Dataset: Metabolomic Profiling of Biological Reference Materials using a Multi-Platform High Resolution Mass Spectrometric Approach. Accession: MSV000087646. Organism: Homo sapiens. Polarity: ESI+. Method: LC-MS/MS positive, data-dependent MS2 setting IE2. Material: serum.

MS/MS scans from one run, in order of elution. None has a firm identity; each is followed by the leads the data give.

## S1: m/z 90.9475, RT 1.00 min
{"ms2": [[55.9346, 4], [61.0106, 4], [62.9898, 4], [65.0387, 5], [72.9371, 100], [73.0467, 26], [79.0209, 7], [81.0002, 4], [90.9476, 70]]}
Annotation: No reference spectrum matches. No confident formula. Precursor loses H2O to 72.9371.

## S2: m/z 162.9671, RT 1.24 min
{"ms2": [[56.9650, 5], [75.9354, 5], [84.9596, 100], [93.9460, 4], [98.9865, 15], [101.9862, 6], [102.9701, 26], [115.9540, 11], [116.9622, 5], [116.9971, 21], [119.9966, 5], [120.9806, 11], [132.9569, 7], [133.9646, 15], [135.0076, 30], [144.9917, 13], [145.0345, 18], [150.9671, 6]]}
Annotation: Reads as inorganic or metal-containing ion.

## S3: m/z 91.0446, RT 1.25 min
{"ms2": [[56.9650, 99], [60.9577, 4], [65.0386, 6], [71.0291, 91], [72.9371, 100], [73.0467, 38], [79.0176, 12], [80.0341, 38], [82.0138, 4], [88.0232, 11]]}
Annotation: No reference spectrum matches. No confident formula.

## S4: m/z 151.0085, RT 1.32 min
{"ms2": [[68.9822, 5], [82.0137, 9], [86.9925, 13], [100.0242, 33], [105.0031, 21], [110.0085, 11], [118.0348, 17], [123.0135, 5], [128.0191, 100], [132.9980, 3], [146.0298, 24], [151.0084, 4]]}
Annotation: Probably not a sample metabolite as such: magnesium adduct ion, MgC3H6NO3Na+.

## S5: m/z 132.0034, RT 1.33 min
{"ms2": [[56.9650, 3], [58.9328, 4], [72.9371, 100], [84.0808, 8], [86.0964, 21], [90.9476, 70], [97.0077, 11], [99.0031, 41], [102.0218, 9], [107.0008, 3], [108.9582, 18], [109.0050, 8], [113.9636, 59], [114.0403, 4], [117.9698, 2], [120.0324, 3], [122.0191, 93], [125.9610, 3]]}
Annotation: Reads as inorganic or metal-containing ion. This scan alone may not settle the call.

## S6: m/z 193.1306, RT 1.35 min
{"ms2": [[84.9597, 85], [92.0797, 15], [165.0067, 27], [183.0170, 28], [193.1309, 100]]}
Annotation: Composition C9H18N2NaO+; not identified further. Another ion of the same compound would help confirm this.

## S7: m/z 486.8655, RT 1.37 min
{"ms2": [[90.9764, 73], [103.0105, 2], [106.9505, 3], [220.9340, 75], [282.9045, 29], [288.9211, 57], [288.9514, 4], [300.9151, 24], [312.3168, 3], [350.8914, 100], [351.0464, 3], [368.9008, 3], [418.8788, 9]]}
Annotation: Reads as inorganic or metal-containing ion.

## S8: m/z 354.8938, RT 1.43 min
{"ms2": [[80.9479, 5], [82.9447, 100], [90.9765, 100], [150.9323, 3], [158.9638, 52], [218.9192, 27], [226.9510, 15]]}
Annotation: Reads as inorganic or metal-containing ion.

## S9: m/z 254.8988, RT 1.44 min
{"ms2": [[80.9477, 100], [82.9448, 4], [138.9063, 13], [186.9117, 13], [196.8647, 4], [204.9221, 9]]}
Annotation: Reads as inorganic or metal-containing ion.

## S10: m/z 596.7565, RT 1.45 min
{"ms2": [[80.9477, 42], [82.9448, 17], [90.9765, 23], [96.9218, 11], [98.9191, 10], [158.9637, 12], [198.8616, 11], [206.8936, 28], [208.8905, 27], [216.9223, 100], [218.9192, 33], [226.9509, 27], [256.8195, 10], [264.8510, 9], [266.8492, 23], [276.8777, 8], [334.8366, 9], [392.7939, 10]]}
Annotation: Reads as inorganic or metal-containing ion.

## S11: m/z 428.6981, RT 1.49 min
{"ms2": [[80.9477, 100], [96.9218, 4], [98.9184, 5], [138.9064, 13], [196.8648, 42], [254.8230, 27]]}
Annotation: Reads as inorganic or metal-containing ion.

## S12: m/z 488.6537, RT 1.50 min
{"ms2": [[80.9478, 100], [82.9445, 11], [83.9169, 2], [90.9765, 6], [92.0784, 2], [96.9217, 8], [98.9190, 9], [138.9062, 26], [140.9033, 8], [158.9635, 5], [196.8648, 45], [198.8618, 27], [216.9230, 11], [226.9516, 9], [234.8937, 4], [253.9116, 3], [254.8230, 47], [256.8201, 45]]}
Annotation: Reads as inorganic or metal-containing ion.

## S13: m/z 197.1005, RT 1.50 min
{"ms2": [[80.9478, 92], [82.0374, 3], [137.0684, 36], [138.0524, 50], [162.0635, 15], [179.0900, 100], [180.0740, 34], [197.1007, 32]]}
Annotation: [M+Na]+ of C6H14N4O2, probably Arginine, NC(N)=NCCCC(N)C(=O)O.
Assigned peaks: m/z 197.1007 C6H14N4NaO2+ (precursor); m/z 180.0740 C6H11N3NaO2+ (NH3 lost); m/z 179.0900 C6H12N4NaO+ (H2O lost); m/z 138.0524 C5H9NNaO2+ (CH5N3 lost); m/z 137.0684 C5H10N2NaO+ (CH4N2O lost)
Structure candidates for C6H14N4O2 [M+Na]+, most likely first: Arginine, NC(N)=NCCCC(N)C(=O)O: 0.77; not listed: 0.23

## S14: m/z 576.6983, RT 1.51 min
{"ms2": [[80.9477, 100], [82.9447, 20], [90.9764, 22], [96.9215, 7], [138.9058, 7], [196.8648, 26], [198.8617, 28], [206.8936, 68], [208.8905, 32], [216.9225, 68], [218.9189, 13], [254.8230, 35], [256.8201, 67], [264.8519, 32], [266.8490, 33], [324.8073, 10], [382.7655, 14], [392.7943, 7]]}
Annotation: Reads as inorganic or metal-containing ion.

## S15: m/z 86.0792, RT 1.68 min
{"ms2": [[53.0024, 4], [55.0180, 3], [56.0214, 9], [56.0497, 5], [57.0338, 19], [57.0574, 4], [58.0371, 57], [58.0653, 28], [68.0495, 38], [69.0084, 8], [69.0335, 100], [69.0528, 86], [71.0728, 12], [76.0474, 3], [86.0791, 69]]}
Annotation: Composition C4H9N2+; not identified further. The selected precursor is its M+1 isotope peak.

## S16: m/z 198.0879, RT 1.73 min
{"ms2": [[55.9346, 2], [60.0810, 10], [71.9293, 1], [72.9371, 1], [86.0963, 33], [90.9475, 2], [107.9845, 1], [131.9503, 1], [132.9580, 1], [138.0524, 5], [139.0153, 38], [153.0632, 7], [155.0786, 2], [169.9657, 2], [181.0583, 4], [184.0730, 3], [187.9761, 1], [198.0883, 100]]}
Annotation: Tentative composition C8H17KNO2+. Another ion of the same compound would help confirm this.
Assigned peaks: m/z 198.0883 C8H17KNO2+ (precursor); m/z 184.0730 C7H15KNO2+ (CH2 lost); m/z 139.0153 C5H8KO2+ (C3H9N lost); m/z 86.0963 C5H12N+; m/z 60.0810 C3H10N+

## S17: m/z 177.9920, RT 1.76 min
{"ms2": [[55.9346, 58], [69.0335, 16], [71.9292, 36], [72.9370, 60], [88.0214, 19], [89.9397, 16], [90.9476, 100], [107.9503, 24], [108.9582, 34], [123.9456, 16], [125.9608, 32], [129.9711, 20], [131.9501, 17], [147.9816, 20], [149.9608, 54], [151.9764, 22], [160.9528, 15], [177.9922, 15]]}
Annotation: Reads as inorganic or metal-containing ion.

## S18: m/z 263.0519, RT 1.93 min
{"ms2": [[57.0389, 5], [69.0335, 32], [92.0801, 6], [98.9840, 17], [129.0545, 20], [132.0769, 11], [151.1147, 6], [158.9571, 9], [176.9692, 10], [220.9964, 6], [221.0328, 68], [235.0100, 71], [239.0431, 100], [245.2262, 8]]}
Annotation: Composition C6H16O9P+; not identified further. Much of the strong signal is not assigned to this ion.

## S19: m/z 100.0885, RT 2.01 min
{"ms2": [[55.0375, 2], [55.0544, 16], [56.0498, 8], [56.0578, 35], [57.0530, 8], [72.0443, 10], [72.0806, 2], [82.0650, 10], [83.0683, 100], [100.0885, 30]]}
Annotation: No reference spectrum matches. No confident formula. Low-mass fragments fit 56.0498 C3H6N+, 55.0544 C4H7+.

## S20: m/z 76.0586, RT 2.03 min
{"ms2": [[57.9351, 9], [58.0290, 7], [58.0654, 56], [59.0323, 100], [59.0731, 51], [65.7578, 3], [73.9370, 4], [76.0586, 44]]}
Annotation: Tentative composition C2H7N2O+. The selected precursor is its M+1 isotope peak.

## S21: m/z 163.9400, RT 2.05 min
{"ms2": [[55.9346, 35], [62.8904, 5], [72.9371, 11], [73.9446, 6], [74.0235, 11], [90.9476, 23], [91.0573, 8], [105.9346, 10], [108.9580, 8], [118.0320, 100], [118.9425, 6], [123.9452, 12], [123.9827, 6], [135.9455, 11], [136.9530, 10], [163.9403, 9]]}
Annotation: Reads as inorganic or metal-containing ion.

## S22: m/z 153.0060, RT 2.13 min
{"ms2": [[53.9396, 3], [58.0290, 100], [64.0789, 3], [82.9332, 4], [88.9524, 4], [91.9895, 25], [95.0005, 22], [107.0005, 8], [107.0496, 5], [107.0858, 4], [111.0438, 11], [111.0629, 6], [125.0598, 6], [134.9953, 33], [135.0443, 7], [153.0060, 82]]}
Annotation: Tentative composition C4H6KN2O2+. Another ion of the same compound would help confirm this.
Assigned peaks: m/z 153.0060 C4H6KN2O2+ (precursor); m/z 134.9953 C4H4KN2O+ (H2O lost); m/z 107.0005 C3H4KN2+ (CH2O2 lost); m/z 95.0005 C2H4KN2+ (C2H2O2 lost); m/z 91.9895 C3H3KN+ (CH3NO2 lost); m/z 58.0290 C2H4NO+ (C2H2KNO lost)

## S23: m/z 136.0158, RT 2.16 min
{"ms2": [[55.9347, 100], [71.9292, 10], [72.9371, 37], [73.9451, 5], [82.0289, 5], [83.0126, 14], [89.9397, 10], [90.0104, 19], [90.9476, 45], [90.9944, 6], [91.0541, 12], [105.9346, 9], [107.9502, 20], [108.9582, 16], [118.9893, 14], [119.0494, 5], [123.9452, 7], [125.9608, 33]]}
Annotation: Reads as inorganic or metal-containing ion.

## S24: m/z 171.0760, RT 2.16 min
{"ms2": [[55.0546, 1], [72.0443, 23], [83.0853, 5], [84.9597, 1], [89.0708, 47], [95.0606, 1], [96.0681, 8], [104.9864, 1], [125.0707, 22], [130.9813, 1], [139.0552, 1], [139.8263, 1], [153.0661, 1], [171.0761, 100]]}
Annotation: Tentatively 1-methyl-5-imidazolelactic acid, Cn1cncc1CC(O)C(=O)O (C7H10N2O3, [M+H]+).
Assigned peaks: m/z 171.0761 C7H11N2O3+ (precursor); m/z 125.0707 C6H9N2O+ (CH2O2 lost); m/z 89.0708 C3H9N2O+ (C4H2O2 lost); m/z 83.0853 C6H11+ (CN2O3 lost); m/z 72.0443 C3H6NO+ (C4H5NO2 lost)
Structure candidates for C7H10N2O3 [M+H]+, most likely first: 1-methyl-5-imidazolelactic acid, Cn1cncc1CC(O)C(=O)O: 0.51; not listed: 0.49

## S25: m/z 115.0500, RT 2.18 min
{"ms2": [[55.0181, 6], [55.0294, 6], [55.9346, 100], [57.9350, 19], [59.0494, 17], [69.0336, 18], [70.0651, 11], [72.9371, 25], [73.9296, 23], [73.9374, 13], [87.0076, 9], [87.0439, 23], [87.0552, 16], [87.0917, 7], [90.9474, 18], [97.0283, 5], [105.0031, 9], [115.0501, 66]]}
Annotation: Likely formula C4H6N2O2 ([M+H]+, ion C4H7N2O2+).
